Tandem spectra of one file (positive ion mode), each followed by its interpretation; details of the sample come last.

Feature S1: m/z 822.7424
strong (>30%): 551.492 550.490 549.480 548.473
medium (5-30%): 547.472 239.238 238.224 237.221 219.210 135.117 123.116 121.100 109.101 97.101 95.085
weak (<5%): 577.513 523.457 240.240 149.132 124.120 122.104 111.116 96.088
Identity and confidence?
Best ion formula, uncertain: C51H98NO6+. The selected precursor is its M+2 isotope peak. Retention 27.4 min.

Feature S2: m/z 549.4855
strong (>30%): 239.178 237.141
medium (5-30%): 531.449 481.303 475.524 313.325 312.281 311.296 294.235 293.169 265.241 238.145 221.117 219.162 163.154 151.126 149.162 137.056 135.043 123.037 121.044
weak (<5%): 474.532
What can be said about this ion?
Ion formula C35H65O4+; adduct and structure open. A better scan would help confirm this. Retention 27.4 min.

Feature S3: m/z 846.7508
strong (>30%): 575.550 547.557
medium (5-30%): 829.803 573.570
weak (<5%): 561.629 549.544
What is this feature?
Best ion formula, uncertain: C53H100NO6+. A better scan would help confirm this. Retention 27.4 min.

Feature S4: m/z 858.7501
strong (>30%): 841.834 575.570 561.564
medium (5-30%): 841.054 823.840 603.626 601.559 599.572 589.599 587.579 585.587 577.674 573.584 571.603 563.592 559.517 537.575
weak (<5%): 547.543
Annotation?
Best ion formula, uncertain: C54H100NO6+. Retention 27.4 min.

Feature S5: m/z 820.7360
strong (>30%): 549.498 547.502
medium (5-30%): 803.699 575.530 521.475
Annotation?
Ion formula C51H98NO6+; adduct and structure open. A better scan would help confirm this. Retention 27.5 min.

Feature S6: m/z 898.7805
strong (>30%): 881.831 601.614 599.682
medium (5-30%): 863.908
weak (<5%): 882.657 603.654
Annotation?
Ion formula C57H104NO6+; adduct and structure open. A better scan would help confirm this. Retention 27.5 min.

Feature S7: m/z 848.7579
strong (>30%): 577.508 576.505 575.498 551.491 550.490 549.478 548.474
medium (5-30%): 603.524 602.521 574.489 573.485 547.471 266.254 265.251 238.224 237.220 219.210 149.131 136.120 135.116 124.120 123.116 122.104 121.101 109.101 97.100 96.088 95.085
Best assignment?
Best ion formula, uncertain: C53H100NO6+. The selected precursor is its M+2 isotope peak. Retention 27.5 min.

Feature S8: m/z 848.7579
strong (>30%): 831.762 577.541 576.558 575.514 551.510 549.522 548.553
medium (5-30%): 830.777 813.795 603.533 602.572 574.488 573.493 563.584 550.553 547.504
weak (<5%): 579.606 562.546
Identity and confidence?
Best ion formula, uncertain: C53H100NO6+. The selected precursor is its M+2 isotope peak. Retention 27.5 min.

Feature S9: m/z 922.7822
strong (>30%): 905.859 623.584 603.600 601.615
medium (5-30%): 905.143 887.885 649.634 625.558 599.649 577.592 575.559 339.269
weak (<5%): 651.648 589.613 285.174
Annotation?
Best ion formula, uncertain: C59H104NO6+. Retention 27.5 min.

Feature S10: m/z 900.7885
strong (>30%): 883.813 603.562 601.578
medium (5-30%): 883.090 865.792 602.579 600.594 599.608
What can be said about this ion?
Best ion formula, uncertain: C57H104NO6+. The selected precursor is its M+2 isotope peak. Retention 27.5 min.

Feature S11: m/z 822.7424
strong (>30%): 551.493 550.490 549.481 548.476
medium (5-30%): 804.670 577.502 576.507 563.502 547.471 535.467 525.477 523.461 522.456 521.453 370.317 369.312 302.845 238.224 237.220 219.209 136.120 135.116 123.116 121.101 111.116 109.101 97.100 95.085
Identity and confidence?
Best ion formula, uncertain: C51H98NO6+. The selected precursor is its M+2 isotope peak. Retention 27.5 min.

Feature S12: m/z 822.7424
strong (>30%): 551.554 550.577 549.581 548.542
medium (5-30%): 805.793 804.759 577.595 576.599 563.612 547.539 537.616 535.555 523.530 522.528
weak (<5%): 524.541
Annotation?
Ion formula C51H98NO6+; adduct and structure open. The selected precursor is its M+2 isotope peak. Retention 27.5 min.

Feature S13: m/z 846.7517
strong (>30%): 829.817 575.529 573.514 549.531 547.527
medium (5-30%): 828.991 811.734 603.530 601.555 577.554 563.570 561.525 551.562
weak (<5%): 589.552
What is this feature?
Best ion formula, uncertain: C53H100NO6+. Retention 27.6 min.

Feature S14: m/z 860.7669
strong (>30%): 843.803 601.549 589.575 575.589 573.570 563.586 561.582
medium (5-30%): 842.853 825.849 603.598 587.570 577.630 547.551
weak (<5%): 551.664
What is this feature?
Best ion formula, uncertain: C54H102NO6+. A better scan would help confirm this. Retention 27.6 min.

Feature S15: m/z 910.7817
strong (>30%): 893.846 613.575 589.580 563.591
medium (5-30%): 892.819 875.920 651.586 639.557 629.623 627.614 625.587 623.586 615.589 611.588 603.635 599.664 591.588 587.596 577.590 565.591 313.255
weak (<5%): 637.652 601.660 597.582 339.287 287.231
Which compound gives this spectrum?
Best ion formula, uncertain: C58H104NO6+. Retention 27.6 min.

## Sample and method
Source given for the study: soil microbial community
Mass spectrometer: LTQ Orbitrap Velos Pro
Preparation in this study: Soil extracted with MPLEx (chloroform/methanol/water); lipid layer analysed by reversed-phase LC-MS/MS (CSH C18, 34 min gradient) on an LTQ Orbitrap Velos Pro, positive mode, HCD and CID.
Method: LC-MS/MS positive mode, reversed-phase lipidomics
Material: arid grassland soil
Time: 0 min after wet-up
Treatment: dry soil, no rewetting
Data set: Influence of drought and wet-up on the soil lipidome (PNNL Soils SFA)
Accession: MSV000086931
